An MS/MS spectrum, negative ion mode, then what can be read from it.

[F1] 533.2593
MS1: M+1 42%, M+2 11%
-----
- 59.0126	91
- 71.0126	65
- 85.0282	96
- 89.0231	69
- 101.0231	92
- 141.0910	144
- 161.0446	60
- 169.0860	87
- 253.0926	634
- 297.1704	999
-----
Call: By mass alone: 169.0860 C9H13O3-, 141.0910 C8H13O2-, 101.0231 C4H5O3-, 89.0231 C3H5O3-, 85.0282 C4H5O2-, 71.0126 C3H3O2-, 59.0126 C2H3O2-. Observed at 2.4 min. Energy setting: 35.

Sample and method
Instrument: Q Exactive
Preparation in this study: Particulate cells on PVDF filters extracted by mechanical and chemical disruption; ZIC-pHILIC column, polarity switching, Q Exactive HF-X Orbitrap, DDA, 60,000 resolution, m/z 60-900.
Sample metadata: method: HILIC negative mode DDA; material: marine particulate matter on filter; dose: 90 nM; time: 96 hours; treatment: 13C7,15N-labelled homarine; setting: Puget Sound seawater, 8 m depth, summer; latitude and longitude as deposited: 48.15 N, 123.01 W
Title: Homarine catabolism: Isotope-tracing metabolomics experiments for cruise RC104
